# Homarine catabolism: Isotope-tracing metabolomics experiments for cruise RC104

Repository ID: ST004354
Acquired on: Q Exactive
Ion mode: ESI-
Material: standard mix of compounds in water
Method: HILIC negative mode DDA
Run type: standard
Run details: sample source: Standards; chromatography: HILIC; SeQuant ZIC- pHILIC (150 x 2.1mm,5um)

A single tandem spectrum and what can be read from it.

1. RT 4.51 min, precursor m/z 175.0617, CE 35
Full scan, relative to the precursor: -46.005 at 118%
65.0133 32 <C3HN2->; 65.9973 15 <C3NO->; 76.9052 11; 81.0446 19 <C4H5N2- loss of C4H2N2O>; 92.0242 18 <C4H2N3- loss of C4H5NO>; 105.0445 24 <C6H5N2- loss of C2H2N2O>; 106.0399 19 <C5H4N3- loss of C3H3NO>; 120.0558 10 <C6H6N3- loss of C2HNO>; 121.0402 12 <C6H5N2O- loss of C2H2N2>; 132.0558 25 <C7H6N3- loss of HNCO>; 133.0397 21 <C7H5N2O- loss of CH2N2>; 133.0510 38 <C6H5N4- loss of C2H2O>; 134.0224 60; 134.0348 81 <C6H4N3O- loss of C2H3N>; 134.0712 12; 135.0301 94 <C5H3N4O- loss of C3H4>; 147.8263 12; 148.0507 49 <C7H6N3O- loss of HCN>; 156.9435 100; 161.1883 10; 175.0617 88 <precursor>
Annotation: Best ion formula, uncertain: C8H7N4O-. A better scan would help confirm this. Confidence 0.84.
